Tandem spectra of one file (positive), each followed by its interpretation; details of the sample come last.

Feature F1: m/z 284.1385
[82.0651, 17] C5H8N+; [114.0913, 27] C6H12NO+ (loss of C10H6N2O); [143.0605, 26] C9H7N2+ (loss of C7H11NO2); [146.0241, 17]; [167.0592, 19];
[240.2322, 19]; [252.1123, 41] C15H14N3O+ (loss of CH4O); [253.1190, 21]; [268.2260, 15]; [284.1391, 100] precursor
-> Tentative composition C16H18N3O2+. Estimated probability 0.66. RT 487 s.

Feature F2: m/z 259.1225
[91.0543, 9] C7H7+ (loss of C11H8N2); [154.0650, 8] C11H8N+ (loss of C7H7N); [159.0684, 4]; [172.0755, 3]; [173.0836, 7];
[181.0757, 40] C12H9N2+ (loss of C6H6); [182.0798, 6]; [186.0907, 3]; [244.0648, 9]; [259.1226, 100] precursor
-> Likely formula C18H14N2 ([M+H]+, ion C18H15N2+). A better scan would help confirm this. Estimated probability 0.72. RT 393 s.
Possible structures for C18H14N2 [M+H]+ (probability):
1-benzyl-9H-pyrido[3,4-b]indole, c1ccc(Cc2nccc3c2[nH]c2ccccc23)cc1 4%
Marinoquinoline C, c1ccc(Cc2nc3ccccc3c3cc[nH]c23)cc1 3%
4-benzylpyrrolo[1,2-a]quinoxaline, c1ccc(Cc2nc3ccccc3n3cccc23)cc1 3%
not listed 90%

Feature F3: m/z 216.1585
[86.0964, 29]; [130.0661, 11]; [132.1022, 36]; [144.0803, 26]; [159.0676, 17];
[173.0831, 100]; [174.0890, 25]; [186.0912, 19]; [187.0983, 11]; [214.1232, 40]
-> Low-mass fragments fit 132.1022 C6H14NO2+, 86.0964 C5H12N+. RT 387 s.

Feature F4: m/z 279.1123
[92.0494, 12] C6H6N+ (loss of C11H9NO2); [120.0443, 100] C7H6NO+ (loss of C10H9NO); [121.0470, 8]; [130.0648, 9] C9H8N+ (loss of C8H7NO2); [158.0604, 8] C10H8NO+ (loss of C7H7NO);
[176.0715, 6] C10H10NO2+ (loss of C7H5N); [242.0581, 5]; [277.0302, 10]; [279.1128, 40] precursor
-> Likely formula C17H14N2O2 ([M+H]+, ion C17H15N2O2+). Estimated probability 0.86. RT 463 s.

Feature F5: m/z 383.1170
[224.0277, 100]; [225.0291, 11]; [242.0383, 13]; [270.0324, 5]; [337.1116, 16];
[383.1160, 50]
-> Neutral losses: CH2O2 to 337.1116. Ranked ion formulas (unconfirmed): C19H19N4O3S+ (score 0.71, explains 100%). The first would be C19H18N4O3S as [M+H]+. Under C19H19N4O3S+: peaks explained: 337.1116 C18H17N4OS+, 270.0324 C13H8N3O2S+, 242.0383 C12H8N3OS+. RT 463 s.

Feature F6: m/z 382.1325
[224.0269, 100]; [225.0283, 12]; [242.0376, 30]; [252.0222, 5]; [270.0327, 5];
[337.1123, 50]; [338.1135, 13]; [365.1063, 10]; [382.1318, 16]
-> Neutral losses: NH3 to 365.1063, CH3NO to 337.1123. RT 429 s.

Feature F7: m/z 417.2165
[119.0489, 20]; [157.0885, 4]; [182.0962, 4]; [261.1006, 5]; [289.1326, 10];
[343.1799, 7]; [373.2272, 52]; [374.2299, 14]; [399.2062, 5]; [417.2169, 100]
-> Neutral losses: CO2 to 373.2272. Ranked ion formulas (unconfirmed): C26H29N2O3+ (score 0.78, explains 82%); C18H33N4O5S+ (score 0.08, explains 92%). The first would be C26H28N2O3 as [M+H]+. Under C26H29N2O3+: fragments: 399.2062 C26H27N2O2+, 373.2272 C25H29N2O+, 343.1799 C23H23N2O+, 289.1326 C19H17N2O+, 261.1006 C17H13N2O+, 182.0962 C13H12N+, 119.0489 C8H7O+. RT 491 s.

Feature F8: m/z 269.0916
[144.0807, 26] C10H10N+ (loss of C5H3NO3); [167.0600, 43] C11H7N2+ (loss of C4H6O3); [173.0838, 100] C11H11NO+•; [185.0706, 30] C11H9N2O+ (loss of C4H4O2); [186.0912, 65] C12H12NO+ (loss of C3HNO2);
[187.0985, 18] C12H13NO+•; [197.0838, 19] C13H11NO+•; [223.0862, 81] C14H11N2O+ (loss of CH2O2); [251.0817, 25] C15H11N2O2+ (loss of H2O); [269.0923, 83] precursor
-> Tentatively 4-oxo-4-(9H-pyrido[3,4-b]indol-1-yl)butanoic acid, O=C(O)CCC(=O)c1nccc2c1[nH]c1ccccc12 or a related isomer (C15H12N2O3, [M+H]+). Estimated probability 0.52. RT 446 s.
Possible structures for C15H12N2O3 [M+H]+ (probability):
4-oxo-4-(9H-pyrido[3,4-b]indol-1-yl)butanoic acid, O=C(O)CCC(=O)c1nccc2c1[nH]c1ccccc12 41%
CCC(=O)c1ncc(C(=O)O)c2c1[nH]c1ccccc12 (in silico) 3%
not listed 56%

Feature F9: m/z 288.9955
[156.0679, 20] C10H8N2+•; [190.0292, 51] C10H7ClN2+•; [191.0368, 54] C10H8ClN2+ (loss of CH3ClOS); [192.0268, 15]; [193.0346, 10];
[214.0865, 17]; [226.0060, 100] C10H8Cl2N2+•; [227.0095, 10]; [228.0033, 38]; [248.1396, 20]
-> Likely formula C11H10Cl2N2OS ([M+H]+, ion C11H11Cl2N2OS+). Estimated probability 0.73. RT 456 s.

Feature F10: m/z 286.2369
[95.0858, 13] C7H11+ (loss of C9H21NO3); [142.1225, 14] C8H16NO+ (loss of C8H16O2); [167.0600, 14]; [186.0918, 16]; [214.0861, 100];
[222.2212, 30] C15H28N+ (loss of CH2O2 + H2O); [240.2319, 72] C15H30NO+ (loss of CH2O2); [241.2352, 12]; [268.2269, 42] C16H30NO2+ (loss of H2O); [286.2374, 34] precursor
-> Likely formula C16H31NO3 ([M+H]+, ion C16H32NO3+). Estimated probability 0.91. RT 482 s.

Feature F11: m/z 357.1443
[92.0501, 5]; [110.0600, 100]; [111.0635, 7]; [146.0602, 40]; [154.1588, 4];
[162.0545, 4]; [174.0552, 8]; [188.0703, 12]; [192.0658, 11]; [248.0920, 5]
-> Ranked ion formulas (unconfirmed): C19H21N2O5+ (score 0.83, explains 93%). The first would be C19H20N2O5 as [M+H]+. Under C19H21N2O5+: fragment formulas: 248.0920 C13H14NO4+, 192.0658 C10H10NO3+, 188.0703 C11H10NO2+, 174.0552 C10H8NO2+, 162.0545 C9H8NO2+, 146.0602 C9H8NO+, 110.0600 C6H8NO+, 92.0501 C6H6N+. RT 377 s.

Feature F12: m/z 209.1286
[70.0650, 8] C4H8N+ (loss of C7H9NO2); [86.0965, 8] C5H12N+ (loss of C6H5NO2); [121.0758, 38] C7H9N2+ (loss of C4H8O2); [122.0836, 43] C7H10N2+•; [123.0914, 27] C7H11N2+ (loss of C4H6O2);
[135.0915, 9] C8H11N2+ (loss of C3H6O2); [149.1071, 21] C9H13N2+ (loss of C2H4O2); [163.1227, 72] C10H15N2+ (loss of CH2O2); [191.1177, 60] C11H15N2O+ (loss of H2O); [209.1284, 100] precursor
-> Tentative composition C11H17N2O2+. A better scan would help confirm this. Estimated probability 0.85. RT 275 s.

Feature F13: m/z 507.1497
[243.0882, 11]; [265.0697, 100] C12H10N4NaO2+; [266.0723, 13]
-> Tentative composition C24H20N8NaO4+. Estimated probability 0.79. RT 324 s.

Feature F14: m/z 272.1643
[83.0602, 29]; [173.0839, 25] C11H11NO+•; [174.0910, 24] C11H12NO+ (loss of C6H10O); [186.0918, 33] C12H12NO+ (loss of C5H10O); [197.0842, 22] C13H11NO+•;
[210.0909, 10] C14H12NO+ (loss of C3H10O); [224.1073, 11] C15H14NO+ (loss of C2H8O); [254.1540, 71] C17H20NO+ (loss of H2O); [255.1577, 13]; [272.1648, 100] precursor
-> Likely formula C17H21NO2 ([M+H]+, ion C17H22NO2+). Estimated probability 0.89. RT 403 s.

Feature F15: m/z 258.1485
[159.0676, 59] C10H9NO+•; [160.0745, 24]; [172.0755, 18] C11H10NO+ (loss of C5H10O); [183.0677, 11] C12H9NO+•; [184.0757, 6] C12H10NO+ (loss of C4H10O);
[188.0702, 35] C11H10NO2+ (loss of C5H10); [197.0824, 6] C13H11NO+•; [210.0911, 9] C14H12NO+ (loss of C2H8O); [240.1380, 15] C16H18NO+ (loss of H2O); [258.1489, 100] precursor
-> Likely formula C16H19NO2 ([M+H]+, ion C16H20NO2+). Estimated probability 0.81. RT 413 s.

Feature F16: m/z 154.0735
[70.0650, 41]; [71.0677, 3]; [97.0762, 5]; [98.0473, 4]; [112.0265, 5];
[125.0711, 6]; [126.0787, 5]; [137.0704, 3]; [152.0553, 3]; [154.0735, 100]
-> Neutral losses: CO to 126.0787, C3H6 to 112.0265. Low-mass fragments fit 125.0711 C6H9N2O+, 97.0762 C5H9N2+. RT 281 s.

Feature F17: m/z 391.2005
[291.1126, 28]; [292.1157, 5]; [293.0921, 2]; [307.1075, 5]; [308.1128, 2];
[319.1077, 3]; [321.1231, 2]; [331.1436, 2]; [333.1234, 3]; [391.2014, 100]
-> Ranked ion formulas (unconfirmed): C24H27N2O3+ (score 0.17, explains 81%). RT 498 s.

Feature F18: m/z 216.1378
[130.0653, 5] C9H8N+ (loss of C5H10O); [144.0806, 14] C10H10N+ (loss of C4H8O); [145.0874, 2]; [159.0665, 3]; [173.0834, 58] C11H11NO+•;
[174.0899, 12]; [186.0912, 6] C12H12NO+ (loss of C2H6); [187.0987, 3]; [214.1217, 4]; [216.1379, 100] precursor
-> Tentatively 2-butyl-3-methyl-1H-quinolin-4-one, CCCCc1[nH]c2ccccc2c(=O)c1C or a related isomer (C14H17NO, [M+H]+). Estimated probability 0.52. RT 394 s.
Possible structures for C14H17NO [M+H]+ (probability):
2-butyl-3-methyl-1H-quinolin-4-one, CCCCc1[nH]c2ccccc2c(=O)c1C 44%
not listed 56%

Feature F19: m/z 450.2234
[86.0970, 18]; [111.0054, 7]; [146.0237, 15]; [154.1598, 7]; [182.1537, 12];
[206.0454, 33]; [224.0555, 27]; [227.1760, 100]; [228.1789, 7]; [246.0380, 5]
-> Low-mass fragments fit 154.1598 C10H20N+, 86.0970 C5H12N+. Commonly read as 86.0970 (leucine or isoleucine immonium), though other structures fit. RT 357 s.

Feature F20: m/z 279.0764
[167.0811, 16]; [179.0820, 6]; [205.0769, 9] C14H9N2+ (loss of C2H2O3); [206.0840, 48] C14H10N2+•; [207.0895, 14];
[233.0718, 7] C15H9N2O+ (loss of CH2O2); [235.0863, 7] C15H11N2O+ (loss of CO2); [235.1439, 15]; [263.1392, 19]; [279.0768, 100] precursor
-> Likely formula C16H10N2O3 ([M+H]+, ion C16H11N2O3+). Estimated probability 0.73. RT 325 s.
Possible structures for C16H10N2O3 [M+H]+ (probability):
O=C(O)C(=O)c1c[nH]c2c1ccc1c3ccccc3[nH]c12 11%
O=C(O)c1ccc(-c2nccc3c2[nH]c2ccccc23)o1 (in silico) 7%
not listed 82%

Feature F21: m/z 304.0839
[134.0599, 3] C8H8NO+ (loss of C3H7N4NaOS); [152.0708, 6] C8H10NO2+ (loss of C3H5N4NaS); [168.0649, 3]; [212.0896, 8] C9H11N5Na+ (loss of C2H4O2S); [284.1122, 13];
[289.0598, 13] C10H12N5NaO2S+•; [302.1204, 4]; [304.0834, 100] precursor
-> Likely formula C11H15N5O2S ([M+Na]+, ion C11H15N5NaO2S+). This ion alone may not settle the call. Estimated probability 0.89. RT 234 s.

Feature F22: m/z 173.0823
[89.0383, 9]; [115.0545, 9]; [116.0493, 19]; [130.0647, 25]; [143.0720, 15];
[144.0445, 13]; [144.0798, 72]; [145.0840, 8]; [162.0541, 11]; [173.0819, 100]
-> Neutral losses: CH2O to 143.0720. Low-mass fragments fit 144.0798 C10H10N+, 130.0647 C9H8N+, 116.0493 C8H6N+, 115.0545 C9H7+. Commonly read as 130.0647 (indole methylene), though other structures fit. RT 507 s.

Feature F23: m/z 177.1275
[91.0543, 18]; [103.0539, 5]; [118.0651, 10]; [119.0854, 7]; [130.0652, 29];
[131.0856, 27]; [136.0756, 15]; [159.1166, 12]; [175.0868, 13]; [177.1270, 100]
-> Likely formula C12H16O ([M+H]+, ion C12H17O+). RT 316 s.

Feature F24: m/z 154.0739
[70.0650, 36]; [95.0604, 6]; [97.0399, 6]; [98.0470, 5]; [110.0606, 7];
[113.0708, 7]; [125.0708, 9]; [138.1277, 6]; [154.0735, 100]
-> Low-mass fragments fit 113.0708 C5H9N2O+, 110.0606 C6H8NO+, 97.0399 C4H5N2O+, 95.0604 C5H7N2+. RT 226 s.

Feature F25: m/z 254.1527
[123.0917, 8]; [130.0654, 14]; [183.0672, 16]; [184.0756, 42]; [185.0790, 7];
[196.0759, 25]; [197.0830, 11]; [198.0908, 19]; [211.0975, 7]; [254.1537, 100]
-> Neutral losses: C4H8 to 198.0908. Ranked ion formulas (unconfirmed): C17H20NO+ (score 0.68, explains 75%). The first would be C17H19NO as [M+H]+. Under C17H20NO+: assigned ions: 198.0908 C13H12NO+, 196.0759 C13H10NO+, 184.0756 C12H10NO+, 130.0654 C9H8N+. RT 484 s.

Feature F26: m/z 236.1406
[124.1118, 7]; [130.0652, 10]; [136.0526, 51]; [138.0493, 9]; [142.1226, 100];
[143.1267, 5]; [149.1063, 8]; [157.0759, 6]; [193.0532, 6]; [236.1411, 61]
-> Low-mass fragments fit 130.0652 C9H8N+, 124.1118 C8H14N+. RT 387 s.

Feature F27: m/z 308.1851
[91.0538, 9] C7H7+; [119.0489, 19] C8H7O+ (loss of C9H19NO3); [123.0436, 26] C7H7O2+ (loss of C10H19NO2); [136.0754, 100] C8H10NO+ (loss of C9H16O3); [165.0549, 32] C9H9O3+ (loss of C8H17NO);
[165.1018, 26]; [182.0811, 83] C9H12NO3+ (loss of C8H14O); [192.0766, 14]; [193.0971, 32]; [264.1709, 24] C16H24O3+•
-> Tentatively Tyr-C8:0, CCCCCCCC(=O)NC(Cc1ccc(O)cc1)C(=O)O (C17H25NO4, [M+H]+). Estimated probability 0.65. RT 486 s.
Possible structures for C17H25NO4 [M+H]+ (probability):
Tyr-C8:0, CCCCCCCC(=O)NC(Cc1ccc(O)cc1)C(=O)O 65%
not listed 35%

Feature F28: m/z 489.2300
[70.0652, 4] C4H8N+; [120.0807, 5] C8H10N+; [136.0751, 5] C8H10NO+; [169.1332, 9] C9H17N2O+; [243.0873, 100];
[244.0907, 14]; [245.1283, 10] C14H17N2O2+; [246.0381, 7]; [247.1443, 11] C14H19N2O2+; [489.2328, 10] precursor
-> Tentative composition C19H33N6O9+. The call may need more than this one scan. Estimated probability 0.55. RT 315 s.

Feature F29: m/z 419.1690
[91.0541, 6] C7H7+; [119.0489, 100] C8H7O+; [120.0524, 9]; [146.0341, 9]; [175.0608, 9] C7H11O5+;
[231.1240, 15]; [261.0774, 8]; [265.1082, 8] C14H17O5+ (loss of C8H10O3); [283.1161, 7] C14H19O6+ (loss of C8H8O2); [417.2171, 11]
-> Tentative composition C22H27O8+. A better scan would help confirm this. Estimated probability 0.72. RT 498 s.

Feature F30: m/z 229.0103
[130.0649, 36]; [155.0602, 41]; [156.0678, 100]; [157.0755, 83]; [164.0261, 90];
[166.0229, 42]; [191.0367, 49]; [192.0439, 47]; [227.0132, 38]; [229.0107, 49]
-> The ion is C10H9Cl2N2+. What was isolated is the M+2 isotope of that ion. Estimated probability 0.98. RT 435 s.

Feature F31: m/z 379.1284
[84.0803, 8] C5H10N+; [132.0437, 13] C8H6NO+; [146.0597, 100] C9H8NO+; [147.0627, 10]; [174.0550, 35] C10H8NO2+;
[188.0704, 72] C11H10NO2+ (loss of C10H9NO3); [189.0729, 6]; [192.0658, 25] C10H10NO3+ (loss of C11H9NO2); [224.0277, 11]; [269.0490, 10]
-> Tentative composition C21H19N2O5+. Estimated probability 0.83. RT 399 s.

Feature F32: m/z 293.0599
[215.0358, 5] C12H8ClN2+ (loss of C3H7Cl); [216.0448, 6] C12H9ClN2+•; [250.0060, 54] C12H8Cl2N2+•; [251.0104, 15]; [252.0030, 29];
[253.0099, 5]; [293.0607, 100] precursor
-> Likely formula C15H14Cl2N2 ([M+H]+, ion C15H15Cl2N2+). Estimated probability 0.82. RT 484 s.

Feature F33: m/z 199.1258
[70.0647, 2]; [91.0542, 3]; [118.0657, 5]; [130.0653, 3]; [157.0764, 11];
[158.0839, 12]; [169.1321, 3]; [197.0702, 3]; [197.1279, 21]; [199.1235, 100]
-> Low-mass fragments fit 70.0647 C4H8N+. RT 252 s.

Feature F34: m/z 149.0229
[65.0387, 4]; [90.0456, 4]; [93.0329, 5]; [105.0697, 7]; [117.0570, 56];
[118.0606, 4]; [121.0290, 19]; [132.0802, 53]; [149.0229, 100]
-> Tentative composition C8H5O3+. A better scan would help confirm this. RT 463 s.

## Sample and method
Species: Burkholderia
MS platform: impact
Time: 48 h
Extract: ethyl acetate
Medium: LB
Data set: Burkholderia trimethoprim LB
MassIVE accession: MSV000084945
